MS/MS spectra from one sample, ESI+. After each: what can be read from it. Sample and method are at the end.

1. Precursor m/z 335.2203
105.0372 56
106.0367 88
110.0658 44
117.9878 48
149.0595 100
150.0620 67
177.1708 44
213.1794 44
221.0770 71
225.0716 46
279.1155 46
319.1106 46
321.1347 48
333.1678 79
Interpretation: Best ion formula, uncertain: C18H32NaO4+. This ion alone may not settle the call. Much of the strong signal is not assigned to this ion. RT 200 s.

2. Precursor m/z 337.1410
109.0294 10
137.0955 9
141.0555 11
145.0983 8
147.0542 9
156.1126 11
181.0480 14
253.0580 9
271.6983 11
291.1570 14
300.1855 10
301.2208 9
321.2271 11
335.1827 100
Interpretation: Best ion formula, uncertain: C19H22NaO4+. This ion alone may not settle the call. RT 202 s.

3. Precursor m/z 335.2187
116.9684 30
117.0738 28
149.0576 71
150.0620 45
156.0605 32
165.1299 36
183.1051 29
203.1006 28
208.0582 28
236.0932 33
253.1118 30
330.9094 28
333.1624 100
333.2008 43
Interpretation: Best ion formula, uncertain: C20H31O4+. A better scan would help confirm this. RT 228 s.

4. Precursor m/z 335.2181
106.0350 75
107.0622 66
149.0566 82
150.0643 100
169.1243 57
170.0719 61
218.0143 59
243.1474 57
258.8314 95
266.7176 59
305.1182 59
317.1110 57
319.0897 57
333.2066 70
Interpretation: Best ion formula, uncertain: C20H31O4+. A better scan would help confirm this. RT 229 s.

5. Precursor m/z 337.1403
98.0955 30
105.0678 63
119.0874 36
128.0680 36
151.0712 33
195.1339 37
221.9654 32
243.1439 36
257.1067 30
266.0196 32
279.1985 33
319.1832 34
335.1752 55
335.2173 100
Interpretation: Best ion formula, uncertain: C19H22NaO4+. This ion alone may not settle the call. RT 250 s.

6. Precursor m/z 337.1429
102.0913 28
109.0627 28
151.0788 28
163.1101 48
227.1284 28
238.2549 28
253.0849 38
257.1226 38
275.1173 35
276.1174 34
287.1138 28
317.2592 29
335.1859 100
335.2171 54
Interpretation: Best ion formula, uncertain: C19H22NaO4+. This ion alone may not settle the call. RT 261 s.

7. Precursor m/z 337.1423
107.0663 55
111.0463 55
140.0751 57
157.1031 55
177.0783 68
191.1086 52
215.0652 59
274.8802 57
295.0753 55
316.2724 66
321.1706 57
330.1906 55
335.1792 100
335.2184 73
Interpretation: Best ion formula, uncertain: C19H22NaO4+. This ion alone may not settle the call. RT 264 s.

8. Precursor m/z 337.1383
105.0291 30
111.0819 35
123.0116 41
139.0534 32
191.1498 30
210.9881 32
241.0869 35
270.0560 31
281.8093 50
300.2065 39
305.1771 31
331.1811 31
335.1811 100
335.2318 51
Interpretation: Best ion formula, uncertain: C19H22NaO4+. This ion alone may not settle the call. RT 270 s.

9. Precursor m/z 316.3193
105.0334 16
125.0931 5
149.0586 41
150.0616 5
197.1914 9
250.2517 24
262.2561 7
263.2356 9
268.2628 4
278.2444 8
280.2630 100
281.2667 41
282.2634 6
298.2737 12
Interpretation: Best ion formula, uncertain: C19H42NO2+. A better scan would help confirm this. Much of the strong signal is not assigned to this ion. RT 283 s.

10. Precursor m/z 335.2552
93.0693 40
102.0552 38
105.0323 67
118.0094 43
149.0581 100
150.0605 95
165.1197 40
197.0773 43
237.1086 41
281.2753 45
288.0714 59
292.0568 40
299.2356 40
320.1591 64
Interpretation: Best ion formula, uncertain: C19H36NaO3+. This ion alone may not settle the call. RT 289 s.

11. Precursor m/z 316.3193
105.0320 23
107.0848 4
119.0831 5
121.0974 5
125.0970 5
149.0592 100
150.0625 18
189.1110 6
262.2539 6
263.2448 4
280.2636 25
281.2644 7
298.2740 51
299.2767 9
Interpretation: Best ion formula, uncertain: C19H42NO2+. A better scan would help confirm this. RT 297 s.

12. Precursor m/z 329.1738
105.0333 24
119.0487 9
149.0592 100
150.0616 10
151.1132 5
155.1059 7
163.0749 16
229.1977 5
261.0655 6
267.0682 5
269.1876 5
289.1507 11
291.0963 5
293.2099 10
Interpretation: Best ion formula, uncertain: C20H25O4+. RT 343 s.
Assigned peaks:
- 105.0333 C7H5O+
- 119.0487 C8H7O+
- 149.0592 C9H9O2+ (loss of C11H16O2)
- 155.1059 C9H15O2+ (loss of C11H10O2)
- 163.0749 C10H11O2+ (loss of C10H14O2)

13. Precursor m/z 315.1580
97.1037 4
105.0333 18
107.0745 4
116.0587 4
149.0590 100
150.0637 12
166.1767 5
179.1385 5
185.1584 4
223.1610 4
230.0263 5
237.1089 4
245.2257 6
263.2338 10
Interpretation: Best ion formula, uncertain: C19H23O4+. A better scan would help confirm this. RT 373 s.
Assigned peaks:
- 105.0333 C7H5O+
- 149.0590 C9H9O2+ (loss of C10H14O2)
- 237.1089 C13H17O4+ (loss of C6H6)

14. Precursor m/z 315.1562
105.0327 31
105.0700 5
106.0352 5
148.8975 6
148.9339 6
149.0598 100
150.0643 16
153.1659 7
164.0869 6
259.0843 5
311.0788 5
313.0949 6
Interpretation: Best ion formula, uncertain: C17H24NaO4+. RT 420 s.
Assigned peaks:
- 105.0327 C7H5O+
- 105.0700 C8H9+
- 149.0598 C9H9O2+ (loss of C8H15NaO2)
Chance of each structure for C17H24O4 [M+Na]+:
- 2-octanoyloxyethyl benzoate, CCCCCCCC(=O)OCCOC(=O)c1ccccc1: 0.20
- 2-(2-ethylhexanoyloxy)ethyl benzoate, CCCCC(CC)C(=O)OCCOC(=O)c1ccccc1: 0.05
- none of these: 0.75

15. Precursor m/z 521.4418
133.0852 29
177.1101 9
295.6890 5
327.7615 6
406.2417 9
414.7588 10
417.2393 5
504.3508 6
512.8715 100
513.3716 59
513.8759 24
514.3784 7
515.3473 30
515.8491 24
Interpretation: Best ion formula, uncertain: C29H61O7+. RT 427 s.

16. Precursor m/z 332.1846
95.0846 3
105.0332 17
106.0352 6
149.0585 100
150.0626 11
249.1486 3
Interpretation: Best ion formula, uncertain: C19H26NO4+. A better scan would help confirm this. RT 528 s.
Assigned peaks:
- 105.0332 C7H5O+
- 149.0585 C9H9O2+ (loss of C10H17NO2)

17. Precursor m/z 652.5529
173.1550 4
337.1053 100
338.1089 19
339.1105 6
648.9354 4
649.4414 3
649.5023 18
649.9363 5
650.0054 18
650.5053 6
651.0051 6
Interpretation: Best ion formula, uncertain: C39H74NO6+. This ion alone may not settle the call. RT 549 s.

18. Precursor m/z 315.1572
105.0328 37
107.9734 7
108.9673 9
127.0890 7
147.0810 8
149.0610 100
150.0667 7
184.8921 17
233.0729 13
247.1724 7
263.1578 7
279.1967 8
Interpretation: Best ion formula, uncertain: C19H23O4+. RT 586 s.

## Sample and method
Species: Homo sapiens
Mass spectrometer: maXis
Sample: material: skin swab
Title: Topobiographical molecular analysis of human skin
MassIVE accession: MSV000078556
